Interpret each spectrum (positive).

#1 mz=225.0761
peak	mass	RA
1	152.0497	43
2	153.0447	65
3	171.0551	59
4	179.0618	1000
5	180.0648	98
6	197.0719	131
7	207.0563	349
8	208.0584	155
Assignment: Best ion formula, uncertain: C12H9N4O+. RT 3.3 min.

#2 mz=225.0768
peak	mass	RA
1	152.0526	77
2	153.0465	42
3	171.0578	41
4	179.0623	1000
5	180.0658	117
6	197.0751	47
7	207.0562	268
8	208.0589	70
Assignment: Best ion formula, uncertain: C12H9N4O+. Much of the strong signal is not assigned to this ion. RT 3.4 min.

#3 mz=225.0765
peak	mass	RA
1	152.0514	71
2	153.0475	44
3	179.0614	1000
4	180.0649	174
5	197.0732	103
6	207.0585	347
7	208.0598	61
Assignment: Best ion formula, uncertain: C12H9N4O+. RT 3.4 min.

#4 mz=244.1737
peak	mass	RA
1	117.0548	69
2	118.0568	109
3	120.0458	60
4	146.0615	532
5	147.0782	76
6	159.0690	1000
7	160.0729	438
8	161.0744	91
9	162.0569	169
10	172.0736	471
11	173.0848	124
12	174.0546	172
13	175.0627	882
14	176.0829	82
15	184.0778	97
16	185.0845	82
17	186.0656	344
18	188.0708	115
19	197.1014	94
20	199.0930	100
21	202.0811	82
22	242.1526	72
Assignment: Likely formula C16H21NO ([M+H]+, ion C16H22NO+). RT 3.6 min.

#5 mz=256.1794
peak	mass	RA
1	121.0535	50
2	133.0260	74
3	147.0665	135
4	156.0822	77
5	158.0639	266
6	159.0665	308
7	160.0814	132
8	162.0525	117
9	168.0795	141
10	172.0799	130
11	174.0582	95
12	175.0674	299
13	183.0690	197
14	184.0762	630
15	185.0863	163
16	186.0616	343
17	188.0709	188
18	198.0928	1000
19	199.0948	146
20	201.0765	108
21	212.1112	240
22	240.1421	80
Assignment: Probably not a sample metabolite as such: magnesium adduct ion, MgC13H25N2Na+. RT 3.9 min.

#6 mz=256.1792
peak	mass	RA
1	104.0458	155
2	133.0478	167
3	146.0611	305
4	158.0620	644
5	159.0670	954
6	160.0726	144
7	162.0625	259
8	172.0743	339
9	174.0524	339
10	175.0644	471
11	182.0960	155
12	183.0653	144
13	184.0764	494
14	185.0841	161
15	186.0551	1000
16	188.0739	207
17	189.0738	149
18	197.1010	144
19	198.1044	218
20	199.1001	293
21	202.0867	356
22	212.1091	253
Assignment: Probably not a sample metabolite as such: calcium adduct ion, CaC12H28N2O+. A better scan would help confirm this. RT 3.9 min.

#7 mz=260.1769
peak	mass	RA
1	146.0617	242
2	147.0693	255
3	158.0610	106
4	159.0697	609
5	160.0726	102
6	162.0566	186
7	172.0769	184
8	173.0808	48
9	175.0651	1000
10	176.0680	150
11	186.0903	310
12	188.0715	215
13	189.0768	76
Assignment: Best ion formula, uncertain: C15H22N3O+. This spectrum alone may not be enough to confirm it. RT 3.9 min.
Possible structures for C15H21N3O [M+H]+ (probability): NC(=O)CCCCCCCc1nc2ccccc2[nH]1 (in silico) 10%; something else 90%
Annotated peaks: 146.0617 C9H8NO+; 158.0610 C10H8NO+; 172.0769 C11H10NO+ loss of C4H12N2; 186.0903 C12H12NO+ loss of C3H10N2

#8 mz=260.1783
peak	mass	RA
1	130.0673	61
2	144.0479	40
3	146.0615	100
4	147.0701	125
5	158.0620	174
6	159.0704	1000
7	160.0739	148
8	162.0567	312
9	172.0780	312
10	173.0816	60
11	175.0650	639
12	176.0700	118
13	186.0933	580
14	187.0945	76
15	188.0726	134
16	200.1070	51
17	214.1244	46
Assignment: Best ion formula, uncertain: C15H22N3O+. This spectrum alone may not be enough to confirm it. RT 4.0 min.

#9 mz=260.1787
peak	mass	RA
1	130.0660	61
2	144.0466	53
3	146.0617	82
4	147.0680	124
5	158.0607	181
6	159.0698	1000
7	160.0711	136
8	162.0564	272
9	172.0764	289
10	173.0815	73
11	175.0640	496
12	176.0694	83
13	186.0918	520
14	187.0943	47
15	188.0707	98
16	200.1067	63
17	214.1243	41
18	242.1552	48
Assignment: Best ion formula, uncertain: C15H22N3O+. This spectrum alone may not be enough to confirm it. RT 4.0 min.

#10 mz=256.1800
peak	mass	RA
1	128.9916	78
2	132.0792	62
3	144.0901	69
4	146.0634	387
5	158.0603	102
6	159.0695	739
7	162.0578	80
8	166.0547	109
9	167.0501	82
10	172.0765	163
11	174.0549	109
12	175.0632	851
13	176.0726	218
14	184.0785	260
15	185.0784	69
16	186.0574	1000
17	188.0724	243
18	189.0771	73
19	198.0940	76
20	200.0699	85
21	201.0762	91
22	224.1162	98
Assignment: Probably not a sample metabolite as such: calcium adduct ion, CaC12H28N2O+. A better scan would help confirm this. RT 4.0 min.

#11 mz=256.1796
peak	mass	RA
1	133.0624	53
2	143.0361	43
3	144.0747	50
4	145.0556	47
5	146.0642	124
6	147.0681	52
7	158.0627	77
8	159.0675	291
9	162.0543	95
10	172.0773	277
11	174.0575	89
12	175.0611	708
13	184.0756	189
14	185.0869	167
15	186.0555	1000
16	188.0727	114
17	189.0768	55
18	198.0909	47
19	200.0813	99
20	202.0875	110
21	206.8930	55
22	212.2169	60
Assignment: Probably not a sample metabolite as such: calcium adduct ion, CaC12H28N2O+. A better scan would help confirm this. RT 4.1 min.

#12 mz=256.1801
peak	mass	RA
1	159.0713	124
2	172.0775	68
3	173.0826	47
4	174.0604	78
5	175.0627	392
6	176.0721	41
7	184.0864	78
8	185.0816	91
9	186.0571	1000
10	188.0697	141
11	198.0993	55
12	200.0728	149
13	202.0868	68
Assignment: Probably not a sample metabolite as such: calcium adduct ion, CaC12H28N2O+. A better scan would help confirm this. RT 4.1 min.

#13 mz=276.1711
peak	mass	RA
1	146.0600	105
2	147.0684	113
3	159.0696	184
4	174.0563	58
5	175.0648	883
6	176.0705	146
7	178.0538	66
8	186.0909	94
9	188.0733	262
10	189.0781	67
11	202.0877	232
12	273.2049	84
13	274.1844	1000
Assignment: Best ion formula, uncertain: C15H22N3O2+. This spectrum alone may not be enough to confirm it. RT 4.2 min.
Possible structures for C15H21N3O2 [M+H]+ (probability): 3-(4-aminobutyl)-6-benzylpiperazine-2,5-dione, NCCCCC1NC(=O)C(Cc2ccccc2)NC1=O 14%; something else 86%
Annotated peaks: 146.0600 C9H8NO+; 174.0563 C10H8NO2+; 186.0909 C12H12NO+ loss of C3H10N2O; 202.0877 C12H12NO2+ loss of C3H10N2

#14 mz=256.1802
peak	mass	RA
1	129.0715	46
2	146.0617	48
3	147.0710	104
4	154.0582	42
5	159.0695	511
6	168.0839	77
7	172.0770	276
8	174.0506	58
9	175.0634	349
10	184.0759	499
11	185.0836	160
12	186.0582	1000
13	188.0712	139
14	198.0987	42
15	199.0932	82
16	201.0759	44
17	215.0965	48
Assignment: Probably not a sample metabolite as such: calcium adduct ion, CaC12H28N2O+. A better scan would help confirm this. RT 4.2 min.

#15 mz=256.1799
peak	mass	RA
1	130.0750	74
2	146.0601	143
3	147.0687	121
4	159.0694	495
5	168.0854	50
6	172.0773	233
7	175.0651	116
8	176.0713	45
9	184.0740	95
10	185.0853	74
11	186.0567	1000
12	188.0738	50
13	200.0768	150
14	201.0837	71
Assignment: Probably not a sample metabolite as such: calcium adduct ion, CaC12H28N2O+. A better scan would help confirm this. RT 4.2 min.

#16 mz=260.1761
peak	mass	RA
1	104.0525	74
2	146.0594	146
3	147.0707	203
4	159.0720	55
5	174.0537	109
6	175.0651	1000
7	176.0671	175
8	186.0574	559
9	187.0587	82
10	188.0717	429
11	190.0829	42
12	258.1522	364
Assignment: Probably not a sample metabolite as such: calcium adduct ion, CaC11H28N2O2+. RT 4.4 min.

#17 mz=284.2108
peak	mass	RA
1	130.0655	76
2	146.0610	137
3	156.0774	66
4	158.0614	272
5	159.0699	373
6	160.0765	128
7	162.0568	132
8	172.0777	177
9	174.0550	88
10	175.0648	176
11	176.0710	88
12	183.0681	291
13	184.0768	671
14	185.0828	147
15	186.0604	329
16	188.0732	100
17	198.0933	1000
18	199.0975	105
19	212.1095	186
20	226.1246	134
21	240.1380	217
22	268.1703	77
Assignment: Probably not a sample metabolite as such: calcium adduct ion, CaC14H32N2O+. RT 4.4 min.

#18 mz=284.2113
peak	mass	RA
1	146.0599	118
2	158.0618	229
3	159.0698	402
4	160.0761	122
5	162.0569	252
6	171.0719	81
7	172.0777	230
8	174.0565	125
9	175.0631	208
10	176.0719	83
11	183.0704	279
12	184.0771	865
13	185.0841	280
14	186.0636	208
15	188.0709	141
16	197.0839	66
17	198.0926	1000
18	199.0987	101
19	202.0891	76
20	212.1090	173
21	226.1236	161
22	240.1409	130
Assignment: Probably not a sample metabolite as such: calcium adduct ion, CaC14H32N2O+. RT 4.4 min.

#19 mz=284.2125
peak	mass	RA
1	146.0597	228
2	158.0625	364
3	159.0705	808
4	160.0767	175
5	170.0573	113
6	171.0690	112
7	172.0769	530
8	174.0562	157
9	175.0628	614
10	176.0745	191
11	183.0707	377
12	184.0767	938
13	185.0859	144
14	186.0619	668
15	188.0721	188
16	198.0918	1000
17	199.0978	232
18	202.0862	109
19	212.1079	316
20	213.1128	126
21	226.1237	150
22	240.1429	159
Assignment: Probably not a sample metabolite as such: calcium adduct ion, CaC14H32N2O+. RT 4.5 min.

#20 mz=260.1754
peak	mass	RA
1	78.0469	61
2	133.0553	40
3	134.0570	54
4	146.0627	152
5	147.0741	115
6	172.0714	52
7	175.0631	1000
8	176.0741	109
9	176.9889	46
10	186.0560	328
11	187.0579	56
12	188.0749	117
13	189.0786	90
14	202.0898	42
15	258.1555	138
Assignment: Probably not a sample metabolite as such: calcium adduct ion, CaC11H28N2O2+. RT 4.5 min.

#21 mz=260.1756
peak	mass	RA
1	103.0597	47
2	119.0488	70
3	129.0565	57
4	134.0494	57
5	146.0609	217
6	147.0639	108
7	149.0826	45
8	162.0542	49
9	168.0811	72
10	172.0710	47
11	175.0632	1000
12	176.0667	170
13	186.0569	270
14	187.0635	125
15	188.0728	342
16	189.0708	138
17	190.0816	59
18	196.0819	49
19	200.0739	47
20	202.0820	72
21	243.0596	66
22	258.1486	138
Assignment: Probably not a sample metabolite as such: calcium adduct ion, CaC11H28N2O2+. RT 4.6 min.

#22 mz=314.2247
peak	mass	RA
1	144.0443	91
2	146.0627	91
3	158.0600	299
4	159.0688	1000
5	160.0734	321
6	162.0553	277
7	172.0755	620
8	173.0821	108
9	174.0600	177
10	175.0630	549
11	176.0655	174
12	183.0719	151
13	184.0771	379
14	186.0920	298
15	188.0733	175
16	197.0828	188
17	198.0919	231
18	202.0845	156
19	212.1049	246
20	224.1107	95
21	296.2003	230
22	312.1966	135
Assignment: Probably not a sample metabolite as such: calcium adduct ion, CaC17H33NNa+. RT 4.6 min.

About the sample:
Sample origin: Pseudomonas aeruginosa
MS platform: microTOF LC
Sample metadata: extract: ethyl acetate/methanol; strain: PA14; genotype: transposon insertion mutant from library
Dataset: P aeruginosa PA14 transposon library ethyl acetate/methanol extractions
